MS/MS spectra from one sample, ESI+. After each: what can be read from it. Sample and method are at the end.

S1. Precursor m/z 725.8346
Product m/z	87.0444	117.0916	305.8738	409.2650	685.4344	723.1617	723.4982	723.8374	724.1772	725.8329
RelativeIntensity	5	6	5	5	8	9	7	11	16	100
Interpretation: Small ions: 117.0916 C6H13O2+, 87.0444 C4H7O2+. It comes off at 10.8 min.

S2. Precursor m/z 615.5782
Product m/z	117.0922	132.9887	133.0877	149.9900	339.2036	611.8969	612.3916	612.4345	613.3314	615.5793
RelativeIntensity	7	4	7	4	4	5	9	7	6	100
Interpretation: Tentative composition C38H76N2NaO2+. This ion alone may not settle the call. It comes off at 10.8 min.

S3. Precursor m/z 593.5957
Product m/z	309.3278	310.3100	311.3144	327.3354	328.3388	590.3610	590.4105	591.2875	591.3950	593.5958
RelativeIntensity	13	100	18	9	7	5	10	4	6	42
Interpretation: [M+H]+ of C38H76N2O2; a weak lead is CCCCCCCCCCCCCCCCCC(=O)NCCNC(=O)CCCCCCCCCCCCCCCCC or something close to it. This scan alone may not settle the call. It comes off at 10.9 min.
Ranked candidates for C38H76N2O2 [M+H]+: CCCCCCCCCCCCCCCCCC(=O)NCCNC(=O)CCCCCCCCCCCCCCCCC, p=0.62 | CC(C)CCCCCCCCCCCCCCC(=O)NCCNC(=O)CCCCCCCCCCCCCCC(C)C, p=0.07 | other, p=0.31
Peak formulas, by exact mass: 593.5958 C38H77N2O2+ precursor | 327.3354 C20H43N2O+ | 310.3100 C20H40NO+ | 309.3278 C20H41N2+

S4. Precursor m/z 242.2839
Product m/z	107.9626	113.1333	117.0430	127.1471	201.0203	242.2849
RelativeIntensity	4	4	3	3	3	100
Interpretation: Ion formula C16H36N+; adduct and structure open. It comes off at 10.9 min.

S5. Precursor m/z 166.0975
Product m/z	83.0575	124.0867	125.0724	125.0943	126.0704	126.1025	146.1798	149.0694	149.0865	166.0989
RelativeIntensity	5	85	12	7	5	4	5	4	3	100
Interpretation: Ion C8H12N3O+, likely [M+H]+ of C8H11N3O; structure open. This scan alone may not settle the call. It comes off at 11.0 min.
Ranked candidates for C8H11N3O [M+H]+: N-(4,6-dimethylpyrimidin-2-yl)acetamide, CC(=O)Nc1nc(C)cc(C)n1, p=0.13 | other, p=0.87
Peak formulas, by exact mass: 166.0989 C8H12N3O+ precursor | 124.0867 C6H10N3+ (C2H2O lost)

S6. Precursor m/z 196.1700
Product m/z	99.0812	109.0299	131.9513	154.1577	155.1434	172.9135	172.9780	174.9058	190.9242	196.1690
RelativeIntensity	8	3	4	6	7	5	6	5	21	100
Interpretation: Tentative composition C12H22NO+. It comes off at 11.1 min.

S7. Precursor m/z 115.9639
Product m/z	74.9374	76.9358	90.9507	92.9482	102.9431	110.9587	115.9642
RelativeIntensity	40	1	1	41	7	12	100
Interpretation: Likely inorganic or metal-containing ion. It comes off at 11.1 min.

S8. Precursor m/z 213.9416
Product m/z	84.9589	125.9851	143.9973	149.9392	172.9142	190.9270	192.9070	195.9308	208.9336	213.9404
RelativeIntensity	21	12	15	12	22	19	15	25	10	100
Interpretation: Likely inorganic or metal-containing ion. It comes off at 11.1 min.

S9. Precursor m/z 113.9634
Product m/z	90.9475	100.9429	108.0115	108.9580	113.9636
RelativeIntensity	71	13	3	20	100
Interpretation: Likely inorganic or metal-containing ion. It comes off at 11.1 min.

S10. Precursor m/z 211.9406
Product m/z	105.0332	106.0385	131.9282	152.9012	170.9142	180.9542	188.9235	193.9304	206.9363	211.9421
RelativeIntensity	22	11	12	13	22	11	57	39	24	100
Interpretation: Likely inorganic or metal-containing ion. It comes off at 11.1 min.

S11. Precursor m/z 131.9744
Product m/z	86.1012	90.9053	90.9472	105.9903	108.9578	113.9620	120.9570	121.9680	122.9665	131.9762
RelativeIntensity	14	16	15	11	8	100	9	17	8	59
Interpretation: Likely inorganic or metal-containing ion. It comes off at 11.1 min.

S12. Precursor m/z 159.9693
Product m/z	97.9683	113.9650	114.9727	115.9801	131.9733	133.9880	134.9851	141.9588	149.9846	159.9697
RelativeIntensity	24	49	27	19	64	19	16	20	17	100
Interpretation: Likely inorganic or metal-containing ion. It comes off at 11.1 min.

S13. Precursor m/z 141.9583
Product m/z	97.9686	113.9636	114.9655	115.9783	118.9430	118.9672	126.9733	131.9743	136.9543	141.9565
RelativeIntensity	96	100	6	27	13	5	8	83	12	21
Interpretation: Likely inorganic or metal-containing ion. It comes off at 11.2 min.

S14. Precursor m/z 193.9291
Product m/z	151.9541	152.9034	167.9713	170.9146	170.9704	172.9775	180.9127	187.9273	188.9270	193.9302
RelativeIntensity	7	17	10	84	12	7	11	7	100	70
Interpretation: Likely inorganic or metal-containing ion. It comes off at 11.2 min.

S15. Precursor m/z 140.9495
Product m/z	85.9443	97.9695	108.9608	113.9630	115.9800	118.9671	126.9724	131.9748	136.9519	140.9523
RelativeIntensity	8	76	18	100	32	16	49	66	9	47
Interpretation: Likely inorganic or metal-containing ion. It comes off at 11.2 min.

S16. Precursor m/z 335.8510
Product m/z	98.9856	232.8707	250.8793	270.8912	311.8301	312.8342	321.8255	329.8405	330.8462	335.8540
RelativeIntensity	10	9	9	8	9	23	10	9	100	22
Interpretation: Likely inorganic or metal-containing ion. It comes off at 11.3 min.

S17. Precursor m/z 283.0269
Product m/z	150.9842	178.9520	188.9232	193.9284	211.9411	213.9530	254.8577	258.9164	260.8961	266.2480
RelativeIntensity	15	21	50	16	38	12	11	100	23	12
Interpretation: Likely inorganic or metal-containing ion. It comes off at 11.3 min.

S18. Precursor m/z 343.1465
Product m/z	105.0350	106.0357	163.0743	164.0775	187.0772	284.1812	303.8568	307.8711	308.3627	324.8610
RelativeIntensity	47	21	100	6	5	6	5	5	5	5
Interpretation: Tentative composition C19H23N2O2S+. This scan alone may not settle the call. It comes off at 11.3 min.

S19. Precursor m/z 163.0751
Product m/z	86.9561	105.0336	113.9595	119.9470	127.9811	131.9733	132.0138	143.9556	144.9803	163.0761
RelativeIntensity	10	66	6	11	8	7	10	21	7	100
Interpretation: Ion C10H11O2+, likely [M+H]+ of C10H10O2; structure open. It comes off at 11.3 min.

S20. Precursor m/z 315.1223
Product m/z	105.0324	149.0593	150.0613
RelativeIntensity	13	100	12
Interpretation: [M+H]+ of C18H18O5, probably Diethylene glycol dibenzoate, O=C(OCCOCCOC(=O)c1ccccc1)c1ccccc1. This scan alone may not settle the call. It comes off at 11.3 min.
Ranked candidates for C18H18O5 [M+H]+: Diethylene glycol dibenzoate, O=C(OCCOCCOC(=O)c1ccccc1)c1ccccc1, p=0.83 | other, p=0.17
Peak formulas, by exact mass: 149.0593 C9H9O2+

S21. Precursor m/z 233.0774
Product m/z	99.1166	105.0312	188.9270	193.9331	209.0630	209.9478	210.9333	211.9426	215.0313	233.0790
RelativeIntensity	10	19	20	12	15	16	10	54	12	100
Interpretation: Tentative composition C11H14NaO4+. This ion alone may not settle the call. Some main peaks are unassigned, so the spectrum may be mixed. It comes off at 11.4 min.

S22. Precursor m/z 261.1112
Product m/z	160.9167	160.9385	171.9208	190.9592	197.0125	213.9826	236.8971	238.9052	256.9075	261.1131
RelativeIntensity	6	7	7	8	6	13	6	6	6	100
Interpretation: Tentative composition C15H17O4+. This scan alone may not settle the call. It comes off at 11.4 min.

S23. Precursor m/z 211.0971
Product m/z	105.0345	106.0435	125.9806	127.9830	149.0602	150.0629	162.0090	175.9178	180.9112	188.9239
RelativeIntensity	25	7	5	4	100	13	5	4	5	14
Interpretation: [M+H]+ of C11H14O4, probably 2-(2-Hydroxyethoxy)ethyl benzoate, O=C(OCCOCCO)c1ccccc1. This scan alone may not settle the call. It comes off at 11.5 min.
Ranked candidates for C11H14O4 [M+H]+: 2-(2-Hydroxyethoxy)ethyl benzoate, O=C(OCCOCCO)c1ccccc1, p=0.72 | other, p=0.28
Peak formulas, by exact mass: 149.0602 C9H9O2+ (C2H6O2 lost) | 105.0345 C7H5O+ benzoyl

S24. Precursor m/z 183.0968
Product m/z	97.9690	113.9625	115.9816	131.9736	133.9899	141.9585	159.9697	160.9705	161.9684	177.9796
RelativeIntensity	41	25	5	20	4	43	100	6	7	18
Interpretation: Likely inorganic or metal-containing ion. It comes off at 11.5 min.

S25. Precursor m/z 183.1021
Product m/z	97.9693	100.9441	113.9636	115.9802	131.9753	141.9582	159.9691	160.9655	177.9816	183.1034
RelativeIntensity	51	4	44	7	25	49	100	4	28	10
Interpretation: Likely inorganic or metal-containing ion. It comes off at 11.6 min.

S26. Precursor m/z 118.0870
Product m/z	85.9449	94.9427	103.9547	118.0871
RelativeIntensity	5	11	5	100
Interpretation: Tentative composition C5H12NO2+. It comes off at 11.6 min.

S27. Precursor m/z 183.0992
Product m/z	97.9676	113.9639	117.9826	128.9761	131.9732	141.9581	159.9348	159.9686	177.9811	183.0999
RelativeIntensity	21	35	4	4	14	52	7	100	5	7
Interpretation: Likely inorganic or metal-containing ion. It comes off at 11.6 min.

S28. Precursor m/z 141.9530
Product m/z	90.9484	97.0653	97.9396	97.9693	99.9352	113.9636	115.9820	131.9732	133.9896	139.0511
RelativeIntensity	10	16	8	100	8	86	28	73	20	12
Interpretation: Likely inorganic or metal-containing ion. It comes off at 11.7 min.

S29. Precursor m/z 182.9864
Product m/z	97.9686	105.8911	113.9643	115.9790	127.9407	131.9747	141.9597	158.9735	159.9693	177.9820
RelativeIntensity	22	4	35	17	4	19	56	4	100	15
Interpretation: Likely inorganic or metal-containing ion. It comes off at 11.8 min.

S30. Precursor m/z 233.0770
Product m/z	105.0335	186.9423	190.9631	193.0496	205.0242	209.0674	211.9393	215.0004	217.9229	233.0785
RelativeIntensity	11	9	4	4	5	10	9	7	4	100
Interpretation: Tentative composition C11H14NaO4+. This scan alone may not settle the call. It comes off at 11.9 min.

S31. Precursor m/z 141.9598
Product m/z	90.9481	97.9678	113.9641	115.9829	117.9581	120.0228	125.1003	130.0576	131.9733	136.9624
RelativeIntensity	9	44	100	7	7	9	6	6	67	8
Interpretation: Likely inorganic or metal-containing ion. It comes off at 12.0 min.

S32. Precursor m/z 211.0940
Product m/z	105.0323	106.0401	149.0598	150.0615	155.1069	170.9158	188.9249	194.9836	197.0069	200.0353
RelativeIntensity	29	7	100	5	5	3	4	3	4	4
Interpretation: Tentative composition C9H16NaO4+. This scan alone may not settle the call. It comes off at 12.1 min.

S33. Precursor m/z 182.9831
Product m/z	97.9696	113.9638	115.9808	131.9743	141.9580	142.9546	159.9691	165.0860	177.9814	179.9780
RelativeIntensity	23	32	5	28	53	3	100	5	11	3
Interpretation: Likely inorganic or metal-containing ion. It comes off at 12.1 min.

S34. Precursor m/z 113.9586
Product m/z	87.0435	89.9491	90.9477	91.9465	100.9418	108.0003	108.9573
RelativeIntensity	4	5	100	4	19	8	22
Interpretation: Likely inorganic or metal-containing ion. This scan alone may not settle the call. It comes off at 12.1 min.

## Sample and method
Organism or sample type: Homo sapiens
Instrument: maXis
Sample: material: feces
Title: Danone fermentation study
